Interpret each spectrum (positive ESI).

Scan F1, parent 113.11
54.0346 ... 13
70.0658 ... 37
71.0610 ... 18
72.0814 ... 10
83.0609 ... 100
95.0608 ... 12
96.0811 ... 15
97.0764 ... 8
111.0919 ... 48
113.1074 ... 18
No confident formula. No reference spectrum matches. Observed at 1232 s.

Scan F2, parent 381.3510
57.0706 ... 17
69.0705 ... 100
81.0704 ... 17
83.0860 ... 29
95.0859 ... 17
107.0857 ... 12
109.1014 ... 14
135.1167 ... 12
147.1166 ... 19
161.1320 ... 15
Fragments with one fitting formula: 135.1167 C10H15+, 109.1014 C8H13+, 107.0857 C8H11+, 95.0859 C7H11+, 83.0860 C6H11+, 81.0704 C6H9+, 69.0705 C5H9+. No confident formula. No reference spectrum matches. Observed at 1233 s.

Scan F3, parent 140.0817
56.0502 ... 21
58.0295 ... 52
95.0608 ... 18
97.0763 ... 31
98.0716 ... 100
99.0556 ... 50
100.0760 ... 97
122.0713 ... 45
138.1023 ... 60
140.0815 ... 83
Fragments with one fitting formula: 122.0713 C6H8N3+, 99.0556 C4H7N2O+, 98.0716 C4H8N3+, 97.0763 C5H9N2+, 95.0608 C5H7N2+. No confident formula. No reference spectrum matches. Observed at 1233 s.

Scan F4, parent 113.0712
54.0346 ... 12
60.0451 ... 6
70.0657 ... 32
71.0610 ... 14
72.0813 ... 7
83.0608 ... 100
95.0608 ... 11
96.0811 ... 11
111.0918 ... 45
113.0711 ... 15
Fragments with one fitting formula: 95.0608 C5H7N2+, 83.0608 C4H7N2+, 71.0610 C3H7N2+, 70.0657 C4H8N+, 60.0451 C2H6NO+. No confident formula. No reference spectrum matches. Observed at 1234 s.

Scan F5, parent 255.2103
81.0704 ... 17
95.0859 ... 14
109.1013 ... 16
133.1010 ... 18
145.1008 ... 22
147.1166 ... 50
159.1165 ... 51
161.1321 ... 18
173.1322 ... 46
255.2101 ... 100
Fragments with one fitting formula: 109.1013 C8H13+, 95.0859 C7H11+, 81.0704 C6H9+. No confident formula. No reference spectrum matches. Observed at 1234 s.

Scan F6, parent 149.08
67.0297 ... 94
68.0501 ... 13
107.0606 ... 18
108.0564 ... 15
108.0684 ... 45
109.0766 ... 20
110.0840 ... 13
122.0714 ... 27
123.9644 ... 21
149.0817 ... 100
Fragments with one fitting formula: 68.0501 C4H6N+, 67.0297 C3H3N2+. No confident formula. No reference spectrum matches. Observed at 1234 s.

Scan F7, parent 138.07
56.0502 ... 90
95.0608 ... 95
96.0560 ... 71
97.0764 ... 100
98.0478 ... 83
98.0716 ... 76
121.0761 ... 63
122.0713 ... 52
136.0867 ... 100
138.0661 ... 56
No confident formula. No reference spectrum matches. Observed at 1235 s.

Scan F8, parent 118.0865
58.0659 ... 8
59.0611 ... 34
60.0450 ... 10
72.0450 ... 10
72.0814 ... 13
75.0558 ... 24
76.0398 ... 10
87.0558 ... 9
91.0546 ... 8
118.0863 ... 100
Fragments with one fitting formula: 87.0558 C3H7N2O+, 76.0398 C2H6NO2+, 75.0558 C2H7N2O+, 72.0814 C4H10N+, 72.0450 C3H6NO+, 60.0450 C2H6NO+, 59.0611 C2H7N2+, 58.0659 C3H8N+. No confident formula. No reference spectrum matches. Observed at 1235 s.

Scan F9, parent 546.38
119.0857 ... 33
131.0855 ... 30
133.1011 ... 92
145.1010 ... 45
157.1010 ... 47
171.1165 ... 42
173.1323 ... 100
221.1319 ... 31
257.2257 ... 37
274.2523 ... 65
Fragments with one fitting formula: 133.1011 C10H13+, 131.0855 C10H11+, 119.0857 C9H11+. No confident formula. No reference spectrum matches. Observed at 1236 s.

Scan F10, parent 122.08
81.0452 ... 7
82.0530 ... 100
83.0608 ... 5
No confident formula. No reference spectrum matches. Observed at 1237 s.

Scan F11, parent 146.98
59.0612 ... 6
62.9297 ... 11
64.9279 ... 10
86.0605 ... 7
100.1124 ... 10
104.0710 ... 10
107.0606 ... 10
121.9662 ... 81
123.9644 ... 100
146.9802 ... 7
Reads as inorganic or metal-containing ion. (p = 0.80). Observed at 1237 s.

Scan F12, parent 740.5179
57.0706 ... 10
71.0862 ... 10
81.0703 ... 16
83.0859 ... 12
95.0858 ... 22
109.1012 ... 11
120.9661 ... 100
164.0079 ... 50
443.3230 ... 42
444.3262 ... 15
Fragments with one fitting formula: 109.1012 C8H13+, 95.0858 C7H11+, 83.0859 C6H11+, 81.0703 C6H9+, 71.0862 C5H11+, 57.0706 C4H9+. No confident formula. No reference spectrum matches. Observed at 1238 s.

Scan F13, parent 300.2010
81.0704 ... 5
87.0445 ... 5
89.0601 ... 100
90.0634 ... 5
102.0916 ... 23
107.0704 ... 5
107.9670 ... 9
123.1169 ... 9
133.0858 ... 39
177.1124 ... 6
Fragments with one fitting formula: 123.1169 C9H15+, 102.0916 C5H12NO+, 89.0601 C4H9O2+, 81.0704 C6H9+. No confident formula. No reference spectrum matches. Observed at 1238 s.

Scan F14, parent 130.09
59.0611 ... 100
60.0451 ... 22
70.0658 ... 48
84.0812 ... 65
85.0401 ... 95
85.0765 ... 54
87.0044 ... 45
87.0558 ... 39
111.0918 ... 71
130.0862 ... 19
No confident formula. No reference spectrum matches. Observed at 1238 s.

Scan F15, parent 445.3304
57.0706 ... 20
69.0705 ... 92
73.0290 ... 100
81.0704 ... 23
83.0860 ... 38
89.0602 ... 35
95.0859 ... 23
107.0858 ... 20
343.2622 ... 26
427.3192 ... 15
Fragments with one fitting formula: 107.0858 C8H11+, 95.0859 C7H11+, 89.0602 C4H9O2+, 83.0860 C6H11+, 81.0704 C6H9+, 73.0290 C3H5O2+, 69.0705 C5H9+. No confident formula. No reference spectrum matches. Observed at 1238 s.

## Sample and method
Organism: Nostoc punctiforme
MS platform: Q Exactive
Preparation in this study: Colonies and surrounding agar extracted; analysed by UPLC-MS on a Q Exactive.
Extract: colony and surrounding agar
Strain: ATCC 29133 (PCC 73102)
Medium: BG11 agar (with nitrogen)
Genotype: pks2 knockout
Title: Nostoc punctiforme ATCC 29133
Accession: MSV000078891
